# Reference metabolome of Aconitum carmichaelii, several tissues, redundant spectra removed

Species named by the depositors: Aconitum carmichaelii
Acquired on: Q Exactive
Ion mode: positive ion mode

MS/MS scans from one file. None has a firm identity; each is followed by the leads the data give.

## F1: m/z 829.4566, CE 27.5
strong (>30%): 85.029 [C4H5O2+] 95.086 [C7H11+] 427.320 [C28H43O3+] 487.342 [C30H47O5+] 589.373 [C34H53O8+]
medium (5-30%): 67.055 [C5H7+] 69.034 [C4H5O+] 69.071 [C5H9+] 81.070 [C6H9+] 93.070 [C7H9+] 97.029 [C5H5O2+] 105.070 [C8H9+] 107.086 [C8H11+] 109.029 [C6H5O2+] 109.101 [C8H13+] 119.085 [C9H11+] 121.065 [C8H9O+] 127.039 [C6H7O3+] 145.049 [C6H9O4+] 145.101 [C11H13+] 173.096 [C12H13O+] 263.163 285.221 [C20H29O+] 315.195 [C20H27O3+] 409.309 [C28H41O2+] 505.353 [C30H49O6+] 649.395 [C36H57O10+] 667.403 [C36H59O11+]
Call: C42H69O16+; most likely C42H68O16 as [M+H]+. No structure assigned. Class: Steroids and steroid derivatives.

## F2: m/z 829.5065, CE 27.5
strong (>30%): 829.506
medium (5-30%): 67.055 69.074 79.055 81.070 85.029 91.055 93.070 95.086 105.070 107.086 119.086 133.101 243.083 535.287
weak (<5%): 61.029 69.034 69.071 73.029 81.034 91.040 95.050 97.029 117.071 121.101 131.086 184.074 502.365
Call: Fragments with one fitting formula: 133.101 C10H13+, 131.086 C10H11+, 121.101 C9H13+, 119.086 C9H11+, 117.071 C9H9+, 107.086 C8H11+, 105.070 C8H9+, 97.029 C5H5O2+, 95.086 C7H11+, 95.050 C6H7O+, 93.070 C7H9+, 91.055 C7H7+, 91.040 C3H7O3+, 85.029 C4H5O2+, 81.070 C6H9+, 81.034 C5H5O+, 79.055 C6H7+, 73.029 C3H5O2+, 69.071 C5H9+, 69.034 C4H5O+, 67.055 C5H7+, 61.029 C2H5O2+. Often a marker: 91.055 (benzyl or tropylium); isomers are possible. No formula scored well. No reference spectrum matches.

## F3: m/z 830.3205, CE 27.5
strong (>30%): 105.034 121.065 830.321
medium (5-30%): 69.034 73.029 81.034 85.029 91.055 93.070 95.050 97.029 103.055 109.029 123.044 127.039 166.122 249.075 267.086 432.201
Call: Fragments with one fitting formula: 123.044 C7H7O2+, 121.065 C8H9O+, 109.029 C6H5O2+, 103.055 C8H7+, 97.029 C5H5O2+, 95.050 C6H7O+, 93.070 C7H9+, 91.055 C7H7+, 85.029 C4H5O2+, 81.034 C5H5O+, 73.029 C3H5O2+, 69.034 C4H5O+. No formula scored well. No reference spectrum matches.

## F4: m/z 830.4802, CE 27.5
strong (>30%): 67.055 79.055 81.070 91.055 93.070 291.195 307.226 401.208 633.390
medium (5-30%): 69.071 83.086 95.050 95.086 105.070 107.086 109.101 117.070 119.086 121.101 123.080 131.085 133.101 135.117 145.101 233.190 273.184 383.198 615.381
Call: Fragments with one fitting formula: 145.101 C11H13+, 135.117 C10H15+, 133.101 C10H13+, 131.085 C10H11+, 123.080 C8H11O+, 121.101 C9H13+, 119.086 C9H11+, 117.070 C9H9+, 109.101 C8H13+, 107.086 C8H11+, 105.070 C8H9+, 95.086 C7H11+, 95.050 C6H7O+, 93.070 C7H9+, 91.055 C7H7+, 83.086 C6H11+, 81.070 C6H9+, 79.055 C6H7+, 69.071 C5H9+, 67.055 C5H7+. Often a marker: 91.055 (benzyl or tropylium); isomers are possible. No formula scored well. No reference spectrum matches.

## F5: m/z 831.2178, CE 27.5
strong (>30%): 85.029 [C4H5O2+] 97.029 [C5H5O2+] 205.070 [C8H13O6+] 303.049 [C15H11O7+]
medium (5-30%): 69.034 [C4H5O+] 81.034 [C5H5O+] 99.044 [C5H7O2+] 109.029 [C6H5O2+] 127.039 [C6H7O3+] 145.049 [C6H9O4+] 187.060 [C8H11O5+] 465.103 [C21H21O12+]
Call: C35H43O23+; most likely C35H42O23 as [M+H]+. No structure assigned. Class: Flavonoids.

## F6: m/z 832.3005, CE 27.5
strong (>30%): 105.034 [C7H5O+] 121.065 [C8H9O+]
medium (5-30%): 69.034 [C4H5O+] 81.034 [C5H5O+] 85.029 [C4H5O2+] 95.050 [C6H7O+] 97.029 [C5H5O2+] 109.029 [C6H5O2+] 122.060 123.044 [C7H7O2+] 127.039 [C6H7O3+] 138.091 249.075 [C13H13O5+] 267.086 [C13H15O6+] 386.159 [C21H24NO6+] 404.170 [C21H26NO7+]
Call: Tentative composition C40H50NO18+.

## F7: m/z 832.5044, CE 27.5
strong (>30%): 85.029 [C4H5O2+] 413.341 [C28H45O2+]
medium (5-30%): 67.055 [C5H7+] 69.034 [C4H5O+] 69.071 [C5H9+] 81.071 [C6H9+] 93.070 [C7H9+] 95.086 [C7H11+] 97.029 [C5H5O2+] 105.070 [C8H9+] 107.086 [C8H11+] 109.101 [C8H13+] 119.086 [C9H11+] 121.101 [C9H13+] 127.039 [C6H7O3+] 131.086 [C10H11+] 133.101 [C10H13+] 145.049 [C6H9O4+] 145.101 [C11H13+] 147.117 [C11H15+] 159.117 [C12H15+] 173.132 [C13H17+] 199.148 [C15H19+] 261.185 [C17H25O2+] 301.216 [C20H29O2+] 377.320 [C28H41+] 395.330 [C28H43O+] 473.362 [C30H49O4+]
Call: C42H74NO15+; most likely C42H70O15 as [M+NH4]+. No structure assigned.

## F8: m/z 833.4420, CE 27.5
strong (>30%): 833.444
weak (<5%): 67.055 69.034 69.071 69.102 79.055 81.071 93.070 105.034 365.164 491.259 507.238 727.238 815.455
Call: Fragments with one fitting formula: 93.070 C7H9+, 81.071 C6H9+, 79.055 C6H7+, 69.071 C5H9+. No formula scored well. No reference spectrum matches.

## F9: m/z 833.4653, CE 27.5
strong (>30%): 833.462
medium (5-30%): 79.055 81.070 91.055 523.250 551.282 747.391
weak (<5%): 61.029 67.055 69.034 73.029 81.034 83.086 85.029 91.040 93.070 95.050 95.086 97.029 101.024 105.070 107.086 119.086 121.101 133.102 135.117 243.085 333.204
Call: Fragments with one fitting formula: 135.117 C10H15+, 133.102 C10H13+, 121.101 C9H13+, 119.086 C9H11+, 107.086 C8H11+, 105.070 C8H9+, 101.024 C4H5O3+, 97.029 C5H5O2+, 95.086 C7H11+, 95.050 C6H7O+, 93.070 C7H9+, 91.055 C7H7+, 91.040 C3H7O3+, 85.029 C4H5O2+, 83.086 C6H11+, 81.070 C6H9+, 81.034 C5H5O+, 79.055 C6H7+, 73.029 C3H5O2+, 67.055 C5H7+. Often a marker: 91.055 (benzyl or tropylium); isomers are possible. No formula scored well. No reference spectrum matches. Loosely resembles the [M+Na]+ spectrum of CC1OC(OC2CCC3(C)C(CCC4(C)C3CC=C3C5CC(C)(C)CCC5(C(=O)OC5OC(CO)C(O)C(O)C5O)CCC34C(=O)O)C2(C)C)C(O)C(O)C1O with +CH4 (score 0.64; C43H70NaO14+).

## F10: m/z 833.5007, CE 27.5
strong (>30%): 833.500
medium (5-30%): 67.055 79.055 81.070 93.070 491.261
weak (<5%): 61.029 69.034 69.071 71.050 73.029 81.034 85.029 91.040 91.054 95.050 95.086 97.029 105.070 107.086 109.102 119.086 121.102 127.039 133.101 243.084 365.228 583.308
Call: Fragments with one fitting formula: 133.101 C10H13+, 127.039 C6H7O3+, 121.102 C9H13+, 119.086 C9H11+, 109.102 C8H13+, 107.086 C8H11+, 105.070 C8H9+, 97.029 C5H5O2+, 95.086 C7H11+, 95.050 C6H7O+, 93.070 C7H9+, 91.054 C7H7+, 91.040 C3H7O3+, 85.029 C4H5O2+, 81.070 C6H9+, 81.034 C5H5O+, 79.055 C6H7+, 73.029 C3H5O2+, 71.050 C4H7O+, 69.071 C5H9+, 69.034 C4H5O+, 67.055 C5H7+, 61.029 C2H5O2+. Often a marker: 91.054 (benzyl or tropylium); isomers are possible. No formula scored well. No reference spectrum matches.

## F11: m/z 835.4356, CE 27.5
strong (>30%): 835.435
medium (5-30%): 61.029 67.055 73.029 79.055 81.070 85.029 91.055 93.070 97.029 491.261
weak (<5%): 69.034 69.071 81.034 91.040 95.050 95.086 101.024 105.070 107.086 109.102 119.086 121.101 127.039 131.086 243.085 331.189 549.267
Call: Fragments with one fitting formula: 131.086 C10H11+, 127.039 C6H7O3+, 121.101 C9H13+, 119.086 C9H11+, 109.102 C8H13+, 107.086 C8H11+, 105.070 C8H9+, 101.024 C4H5O3+, 97.029 C5H5O2+, 95.086 C7H11+, 95.050 C6H7O+, 93.070 C7H9+, 91.055 C7H7+, 91.040 C3H7O3+, 85.029 C4H5O2+, 81.070 C6H9+, 81.034 C5H5O+, 79.055 C6H7+, 73.029 C3H5O2+, 69.071 C5H9+, 69.034 C4H5O+, 67.055 C5H7+. Often a marker: 91.055 (benzyl or tropylium); isomers are possible. No formula scored well. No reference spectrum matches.

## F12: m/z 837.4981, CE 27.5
strong (>30%): 79.055 [C6H7+] 81.070 [C6H9+] 109.065 [C7H9O+] 291.195 [C18H27O3+]
medium (5-30%): 67.055 [C5H7+] 83.086 [C6H11+] 91.055 [C7H7+] 93.070 [C7H9+] 95.050 [C6H7O+] 95.086 [C7H11+] 105.070 [C8H9+] 107.086 [C8H11+] 117.070 [C9H9+] 119.086 [C9H11+] 121.101 [C9H13+] 131.085 [C10H11+] 145.101 [C11H13+] 149.096 [C10H13O+] 163.112 [C11H15O+] 223.132 [C13H19O3+] 273.184 [C18H25O2+] 275.200 [C18H27O2+] 347.221 [C21H31O4+] 349.237 [C21H33O4+] 365.232 [C21H33O5+] 367.248 [C21H35O5+] 639.424 [C39H59O7+] 657.435 [C39H61O8+]
Call: Tentative composition C45H73O14+.

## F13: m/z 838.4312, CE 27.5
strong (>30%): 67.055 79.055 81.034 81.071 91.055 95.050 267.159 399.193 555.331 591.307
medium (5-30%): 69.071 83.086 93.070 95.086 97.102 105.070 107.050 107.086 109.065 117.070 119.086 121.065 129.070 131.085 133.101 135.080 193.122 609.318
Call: Fragments with one fitting formula: 135.080 C9H11O+, 133.101 C10H13+, 131.085 C10H11+, 129.070 C10H9+, 121.065 C8H9O+, 119.086 C9H11+, 117.070 C9H9+, 109.065 C7H9O+, 107.086 C8H11+, 107.050 C7H7O+, 105.070 C8H9+, 97.102 C7H13+, 95.086 C7H11+, 95.050 C6H7O+, 93.070 C7H9+, 91.055 C7H7+, 83.086 C6H11+, 81.071 C6H9+, 81.034 C5H5O+, 79.055 C6H7+, 69.071 C5H9+, 67.055 C5H7+. Often a marker: 91.055 (benzyl or tropylium); isomers are possible. No formula scored well. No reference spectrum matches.

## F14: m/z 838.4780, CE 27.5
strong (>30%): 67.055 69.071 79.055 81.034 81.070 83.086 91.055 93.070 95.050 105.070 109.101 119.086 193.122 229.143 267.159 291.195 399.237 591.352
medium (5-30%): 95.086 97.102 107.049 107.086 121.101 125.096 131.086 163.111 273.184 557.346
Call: Fragments with one fitting formula: 131.086 C10H11+, 125.096 C8H13O+, 121.101 C9H13+, 119.086 C9H11+, 109.101 C8H13+, 107.086 C8H11+, 107.049 C7H7O+, 105.070 C8H9+, 97.102 C7H13+, 95.086 C7H11+, 95.050 C6H7O+, 93.070 C7H9+, 91.055 C7H7+, 83.086 C6H11+, 81.070 C6H9+, 81.034 C5H5O+, 79.055 C6H7+, 69.071 C5H9+, 67.055 C5H7+. Often a marker: 91.055 (benzyl or tropylium); isomers are possible. No formula scored well. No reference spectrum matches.

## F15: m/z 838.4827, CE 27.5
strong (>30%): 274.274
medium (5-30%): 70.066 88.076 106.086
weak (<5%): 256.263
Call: Fragments with one fitting formula: 106.086 C4H12NO2+, 88.076 C4H10NO+, 70.066 C4H8N+. No formula scored well. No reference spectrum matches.

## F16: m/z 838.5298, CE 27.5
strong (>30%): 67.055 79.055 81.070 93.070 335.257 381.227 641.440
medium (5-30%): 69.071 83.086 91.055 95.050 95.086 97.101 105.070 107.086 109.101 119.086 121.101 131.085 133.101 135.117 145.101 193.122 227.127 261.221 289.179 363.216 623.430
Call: Fragments with one fitting formula: 145.101 C11H13+, 135.117 C10H15+, 133.101 C10H13+, 131.085 C10H11+, 121.101 C9H13+, 119.086 C9H11+, 109.101 C8H13+, 107.086 C8H11+, 105.070 C8H9+, 97.101 C7H13+, 95.086 C7H11+, 95.050 C6H7O+, 93.070 C7H9+, 91.055 C7H7+, 83.086 C6H11+, 81.070 C6H9+, 79.055 C6H7+, 69.071 C5H9+, 67.055 C5H7+. Often a marker: 91.055 (benzyl or tropylium); isomers are possible. No formula scored well. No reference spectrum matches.

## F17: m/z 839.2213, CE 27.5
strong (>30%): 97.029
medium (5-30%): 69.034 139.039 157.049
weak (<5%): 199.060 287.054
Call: Fragments with one fitting formula: 97.029 C5H5O2+, 69.034 C4H5O+. No formula scored well. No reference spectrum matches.

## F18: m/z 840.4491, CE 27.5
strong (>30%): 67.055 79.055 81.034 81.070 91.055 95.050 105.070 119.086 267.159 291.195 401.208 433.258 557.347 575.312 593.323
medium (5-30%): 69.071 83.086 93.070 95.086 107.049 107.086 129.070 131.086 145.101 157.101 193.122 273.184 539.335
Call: Fragments with one fitting formula: 157.101 C12H13+, 145.101 C11H13+, 131.086 C10H11+, 129.070 C10H9+, 119.086 C9H11+, 107.086 C8H11+, 107.049 C7H7O+, 105.070 C8H9+, 95.086 C7H11+, 95.050 C6H7O+, 93.070 C7H9+, 91.055 C7H7+, 83.086 C6H11+, 81.070 C6H9+, 81.034 C5H5O+, 79.055 C6H7+, 69.071 C5H9+, 67.055 C5H7+. Often a marker: 91.055 (benzyl or tropylium); isomers are possible. No formula scored well. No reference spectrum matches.

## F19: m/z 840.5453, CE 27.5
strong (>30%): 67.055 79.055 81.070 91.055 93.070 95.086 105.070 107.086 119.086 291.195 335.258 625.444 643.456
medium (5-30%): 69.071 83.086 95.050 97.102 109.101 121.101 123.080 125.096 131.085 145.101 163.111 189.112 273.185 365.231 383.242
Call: Fragments with one fitting formula: 145.101 C11H13+, 131.085 C10H11+, 125.096 C8H13O+, 123.080 C8H11O+, 121.101 C9H13+, 119.086 C9H11+, 109.101 C8H13+, 107.086 C8H11+, 105.070 C8H9+, 97.102 C7H13+, 95.086 C7H11+, 95.050 C6H7O+, 93.070 C7H9+, 91.055 C7H7+, 83.086 C6H11+, 81.070 C6H9+, 79.055 C6H7+, 69.071 C5H9+, 67.055 C5H7+. Often a marker: 91.055 (benzyl or tropylium); isomers are possible. No formula scored well. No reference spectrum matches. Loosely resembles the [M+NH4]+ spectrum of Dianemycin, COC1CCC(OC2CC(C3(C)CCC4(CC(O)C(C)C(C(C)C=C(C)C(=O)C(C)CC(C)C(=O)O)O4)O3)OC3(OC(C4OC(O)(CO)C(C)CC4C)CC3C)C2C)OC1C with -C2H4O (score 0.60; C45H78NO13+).
